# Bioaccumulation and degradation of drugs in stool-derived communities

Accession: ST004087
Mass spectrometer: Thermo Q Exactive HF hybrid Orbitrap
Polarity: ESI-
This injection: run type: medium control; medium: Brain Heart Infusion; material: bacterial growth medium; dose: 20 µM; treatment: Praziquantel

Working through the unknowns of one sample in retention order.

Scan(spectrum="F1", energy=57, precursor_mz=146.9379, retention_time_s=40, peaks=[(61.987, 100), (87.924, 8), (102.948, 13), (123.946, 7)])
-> Likely inorganic or metal-containing ion. This scan alone may not settle the call. Confidence 0.78. The spectrum may be mixed.

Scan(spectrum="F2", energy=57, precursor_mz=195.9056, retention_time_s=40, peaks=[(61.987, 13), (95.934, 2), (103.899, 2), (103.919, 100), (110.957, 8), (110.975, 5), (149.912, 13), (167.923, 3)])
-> Likely inorganic or metal-containing ion. Confidence 0.80.

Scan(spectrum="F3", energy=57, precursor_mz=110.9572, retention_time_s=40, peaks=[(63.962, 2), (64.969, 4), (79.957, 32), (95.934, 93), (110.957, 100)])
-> Tentatively (sulfanylsulfonyl)methane, CS(=O)(=O)S (CH4O2S2, [M-H]-). Confidence 0.53.
Candidates for CH4O2S2 [M-H]-, with the chance of each: (sulfanylsulfonyl)methane, CS(=O)(=O)S, p=0.53; sulfinosulfanylmethane, CSS(=O)O, p=0.14; other, p=0.33

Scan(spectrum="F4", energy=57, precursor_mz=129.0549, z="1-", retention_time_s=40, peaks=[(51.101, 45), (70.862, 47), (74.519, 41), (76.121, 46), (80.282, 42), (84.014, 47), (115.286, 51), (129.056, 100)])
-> Ion formula probably C6H9O3-. This scan alone may not settle the call. Some main peaks are unassigned, so the spectrum may be mixed.

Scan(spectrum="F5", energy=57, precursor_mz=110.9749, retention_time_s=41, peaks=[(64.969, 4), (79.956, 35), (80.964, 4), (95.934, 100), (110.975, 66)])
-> Likely inorganic or metal-containing ion. Confidence 0.80. The spectrum may be mixed.

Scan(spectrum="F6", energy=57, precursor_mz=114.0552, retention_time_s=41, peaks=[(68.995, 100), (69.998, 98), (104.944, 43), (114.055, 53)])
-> Ion formula probably C5H8NO2-. Some main peaks are unassigned, so the spectrum may be mixed.

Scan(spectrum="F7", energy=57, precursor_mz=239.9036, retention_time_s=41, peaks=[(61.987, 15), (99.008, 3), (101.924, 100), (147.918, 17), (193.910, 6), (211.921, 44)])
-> Likely inorganic or metal-containing ion. Confidence 0.80.

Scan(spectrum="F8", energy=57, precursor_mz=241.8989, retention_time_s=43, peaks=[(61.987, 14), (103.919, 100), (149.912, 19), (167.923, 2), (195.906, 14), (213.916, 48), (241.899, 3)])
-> Likely inorganic or metal-containing ion. Confidence 0.80.

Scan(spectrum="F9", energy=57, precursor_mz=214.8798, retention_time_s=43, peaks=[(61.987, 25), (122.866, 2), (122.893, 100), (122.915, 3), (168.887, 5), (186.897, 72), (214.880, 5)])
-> Likely inorganic or metal-containing ion. Confidence 0.80.

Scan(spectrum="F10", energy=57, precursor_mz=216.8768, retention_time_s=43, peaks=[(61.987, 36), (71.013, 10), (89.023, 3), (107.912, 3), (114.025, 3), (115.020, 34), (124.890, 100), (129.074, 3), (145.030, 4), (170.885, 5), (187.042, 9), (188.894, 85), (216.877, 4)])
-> Likely inorganic or metal-containing ion. Confidence 0.80.

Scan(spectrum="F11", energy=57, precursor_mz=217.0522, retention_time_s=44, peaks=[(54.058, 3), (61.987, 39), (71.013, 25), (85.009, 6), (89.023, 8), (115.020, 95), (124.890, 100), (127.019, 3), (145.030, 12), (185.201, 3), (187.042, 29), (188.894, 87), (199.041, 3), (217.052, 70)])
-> Neutral losses: CH2O to 187.042. By mass alone: 89.023 C3H5O3-, 71.013 C3H3O2-.

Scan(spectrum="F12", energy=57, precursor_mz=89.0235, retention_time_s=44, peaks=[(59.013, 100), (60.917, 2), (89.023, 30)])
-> Ion formula probably C3H5O3-. Possibly formed in the source. Confidence 0.76.

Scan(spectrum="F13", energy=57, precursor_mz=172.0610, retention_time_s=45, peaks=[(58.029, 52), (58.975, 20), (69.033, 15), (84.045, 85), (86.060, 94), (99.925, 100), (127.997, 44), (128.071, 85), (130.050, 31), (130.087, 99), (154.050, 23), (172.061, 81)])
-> Main product ions: 128.071 C6H10NO2-, 86.060 C4H8NO-, 84.045 C4H6NO-, 58.029 C2H4NO-. Ion C7H10NO4-, likely [M-H]- of C7H11NO4; structure open. Confidence 0.97.
Candidates for C7H11NO4 [M-H]-, with the chance of each: 2-acetamido-5-oxopentanoic acid, CC(=O)NC(CCC=O)C(=O)O, p=0.19; CC(=O)C(=O)NCCCC(=O)O (in silico), p=0.05; other, p=0.76

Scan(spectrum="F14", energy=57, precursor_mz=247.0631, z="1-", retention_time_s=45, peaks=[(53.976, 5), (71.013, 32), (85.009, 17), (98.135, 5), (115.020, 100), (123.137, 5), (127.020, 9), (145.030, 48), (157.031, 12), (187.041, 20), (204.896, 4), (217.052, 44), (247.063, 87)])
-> Neutral losses: CH2O to 217.052, C2H4O2 to 187.041, C5H8O4 to 115.020, C6H10O5 to 85.009. By mass alone: 71.013 C3H3O2-.

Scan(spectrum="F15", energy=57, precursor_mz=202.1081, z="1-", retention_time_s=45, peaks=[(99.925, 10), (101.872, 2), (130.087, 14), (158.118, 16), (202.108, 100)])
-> Peaks explained: 158.118 C8H16NO2-, 130.087 C6H12NO2-. Ion C9H16NO4-, likely [M-H]- of C9H17NO4; structure open. Confidence 0.90.

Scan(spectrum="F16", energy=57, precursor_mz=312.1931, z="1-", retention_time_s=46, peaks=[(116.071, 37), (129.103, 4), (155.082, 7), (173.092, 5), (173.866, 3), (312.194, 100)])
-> Fragments: 155.082 C7H11N2O2-, 116.071 C5H10NO2-. Ion formula probably C15H26N3O4-. Confidence 0.80.
Candidates for C15H27N3O4 [M-H]-, with the chance of each: CC(C)C(NC(=O)CCCCCC1NC(=O)NC1C)C(=O)O (in silico), p=0.08; Pro-Val-Val, CC(C)C(NC(=O)C(NC(=O)C1CCCN1)C(C)C)C(=O)O, p=0.06; Val-Pro-Val, CC(C)C(N)C(=O)N1CCCC1C(=O)NC(C(=O)O)C(C)C, p=0.05; other, p=0.81
